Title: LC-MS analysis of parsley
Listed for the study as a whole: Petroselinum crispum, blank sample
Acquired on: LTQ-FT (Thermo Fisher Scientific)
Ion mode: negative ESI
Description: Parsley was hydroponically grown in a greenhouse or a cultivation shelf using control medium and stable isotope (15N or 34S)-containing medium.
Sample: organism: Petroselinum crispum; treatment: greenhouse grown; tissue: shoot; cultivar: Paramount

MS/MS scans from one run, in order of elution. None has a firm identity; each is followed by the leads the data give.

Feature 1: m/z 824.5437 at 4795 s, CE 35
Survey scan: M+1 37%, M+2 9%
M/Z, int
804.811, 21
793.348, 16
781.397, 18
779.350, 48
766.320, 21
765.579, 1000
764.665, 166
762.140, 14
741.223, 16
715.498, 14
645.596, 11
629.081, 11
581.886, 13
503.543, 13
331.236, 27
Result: Ion formula probably C45H79NO10P-.

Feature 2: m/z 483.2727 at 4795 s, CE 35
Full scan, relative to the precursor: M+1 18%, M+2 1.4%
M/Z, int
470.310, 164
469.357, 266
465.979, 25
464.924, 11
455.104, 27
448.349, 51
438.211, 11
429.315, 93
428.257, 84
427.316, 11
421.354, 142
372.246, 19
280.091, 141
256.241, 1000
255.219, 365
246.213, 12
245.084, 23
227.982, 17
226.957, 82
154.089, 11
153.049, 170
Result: Ion formula probably C22H44O9P-. A better scan would help confirm this.

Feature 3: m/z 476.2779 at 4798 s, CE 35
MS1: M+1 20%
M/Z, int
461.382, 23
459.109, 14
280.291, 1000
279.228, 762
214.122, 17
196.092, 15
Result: Ion formula probably C23H43NO7P-.

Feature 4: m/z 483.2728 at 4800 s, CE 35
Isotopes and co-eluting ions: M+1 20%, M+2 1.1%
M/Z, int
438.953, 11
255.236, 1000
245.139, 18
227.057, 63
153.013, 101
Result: Ion formula probably C22H44O9P-. Much of the strong signal is not assigned to this ion.

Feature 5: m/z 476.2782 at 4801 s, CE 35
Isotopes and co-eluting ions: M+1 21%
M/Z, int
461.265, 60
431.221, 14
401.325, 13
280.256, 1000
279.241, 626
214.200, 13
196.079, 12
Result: Ion formula probably C23H43NO7P-. A better scan would help confirm this.

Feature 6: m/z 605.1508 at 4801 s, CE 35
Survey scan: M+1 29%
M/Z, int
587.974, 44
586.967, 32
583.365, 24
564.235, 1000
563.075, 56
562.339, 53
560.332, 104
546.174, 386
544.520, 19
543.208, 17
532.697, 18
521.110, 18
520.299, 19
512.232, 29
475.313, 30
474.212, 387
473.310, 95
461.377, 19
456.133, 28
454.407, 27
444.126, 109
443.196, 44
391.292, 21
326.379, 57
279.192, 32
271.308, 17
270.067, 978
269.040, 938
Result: Ion formula probably C28H29O15-.

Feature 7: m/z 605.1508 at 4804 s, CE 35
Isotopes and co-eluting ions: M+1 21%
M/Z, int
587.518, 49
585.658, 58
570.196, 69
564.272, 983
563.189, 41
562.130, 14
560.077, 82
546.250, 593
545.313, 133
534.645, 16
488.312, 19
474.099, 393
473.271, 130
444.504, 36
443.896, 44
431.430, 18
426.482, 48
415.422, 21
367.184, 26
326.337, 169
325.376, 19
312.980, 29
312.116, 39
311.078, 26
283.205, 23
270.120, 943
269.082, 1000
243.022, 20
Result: Ion formula probably C28H29O15-. A better scan would help confirm this. Much of the strong signal is not assigned to this ion.

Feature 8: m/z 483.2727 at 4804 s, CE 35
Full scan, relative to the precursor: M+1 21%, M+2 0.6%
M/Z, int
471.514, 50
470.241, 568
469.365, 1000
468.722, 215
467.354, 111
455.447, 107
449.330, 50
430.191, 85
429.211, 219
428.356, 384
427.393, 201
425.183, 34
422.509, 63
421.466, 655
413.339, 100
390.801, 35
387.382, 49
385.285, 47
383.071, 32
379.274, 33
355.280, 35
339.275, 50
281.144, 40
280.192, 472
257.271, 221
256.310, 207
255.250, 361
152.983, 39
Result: Ion formula probably C22H44O9P-. A better scan would help confirm this. Much of the strong signal is not assigned to this ion.

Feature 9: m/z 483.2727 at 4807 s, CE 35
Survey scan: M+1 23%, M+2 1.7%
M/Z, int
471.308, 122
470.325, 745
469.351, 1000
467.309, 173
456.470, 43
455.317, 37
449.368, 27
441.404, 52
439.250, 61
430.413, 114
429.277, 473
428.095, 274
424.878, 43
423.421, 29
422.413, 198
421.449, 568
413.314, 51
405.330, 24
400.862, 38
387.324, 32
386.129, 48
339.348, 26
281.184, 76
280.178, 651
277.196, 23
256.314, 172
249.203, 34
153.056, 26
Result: Ion formula probably C22H44O9P-. A better scan would help confirm this. Much of the strong signal is not assigned to this ion.

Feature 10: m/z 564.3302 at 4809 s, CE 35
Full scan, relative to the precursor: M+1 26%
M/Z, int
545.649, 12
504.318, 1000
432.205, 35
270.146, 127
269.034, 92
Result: Ion formula probably C27H51NO9P-.

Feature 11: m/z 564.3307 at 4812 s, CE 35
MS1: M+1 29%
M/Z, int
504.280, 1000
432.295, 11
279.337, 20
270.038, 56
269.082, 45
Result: Ion formula probably C27H51NO9P-. A better scan would help confirm this. Much of the strong signal is not assigned to this ion.

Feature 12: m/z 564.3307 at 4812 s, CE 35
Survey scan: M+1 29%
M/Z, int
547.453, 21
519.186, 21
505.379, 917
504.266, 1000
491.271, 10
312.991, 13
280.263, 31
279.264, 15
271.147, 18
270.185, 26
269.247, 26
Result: Ion formula probably C27H51NO9P-. A better scan would help confirm this. Much of the strong signal is not assigned to this ion.

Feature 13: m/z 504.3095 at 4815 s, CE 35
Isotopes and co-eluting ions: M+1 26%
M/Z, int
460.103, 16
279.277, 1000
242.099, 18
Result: Ion formula probably C25H47NO7P-.

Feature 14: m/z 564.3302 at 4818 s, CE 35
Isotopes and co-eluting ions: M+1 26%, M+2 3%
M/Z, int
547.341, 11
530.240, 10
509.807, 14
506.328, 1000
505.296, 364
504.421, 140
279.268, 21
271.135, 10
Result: Ion formula probably C27H51NO9P-. A better scan would help confirm this.

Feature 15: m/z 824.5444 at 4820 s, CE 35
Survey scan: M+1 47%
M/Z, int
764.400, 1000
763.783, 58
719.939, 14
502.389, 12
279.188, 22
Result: Ion formula probably C45H79NO10P-. Much of the strong signal is not assigned to this ion.

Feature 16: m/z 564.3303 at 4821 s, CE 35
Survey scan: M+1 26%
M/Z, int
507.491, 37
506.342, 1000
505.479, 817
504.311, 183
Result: Ion formula probably C27H51NO9P-. A better scan would help confirm this.

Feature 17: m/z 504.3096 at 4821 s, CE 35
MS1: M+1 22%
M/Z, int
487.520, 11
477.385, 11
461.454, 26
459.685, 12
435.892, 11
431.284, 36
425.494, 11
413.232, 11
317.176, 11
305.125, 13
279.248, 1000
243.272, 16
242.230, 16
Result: Ion formula probably C25H47NO7P-. A better scan would help confirm this.

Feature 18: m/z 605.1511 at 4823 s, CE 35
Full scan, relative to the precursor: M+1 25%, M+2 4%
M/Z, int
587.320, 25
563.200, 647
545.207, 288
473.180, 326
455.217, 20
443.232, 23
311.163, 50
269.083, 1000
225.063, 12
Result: Ion formula probably C28H29O15-. A better scan would help confirm this.

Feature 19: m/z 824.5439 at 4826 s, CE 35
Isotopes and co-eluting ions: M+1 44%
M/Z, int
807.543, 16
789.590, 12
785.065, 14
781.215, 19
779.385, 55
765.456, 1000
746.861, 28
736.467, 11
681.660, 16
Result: Ion formula probably C45H79NO10P-.
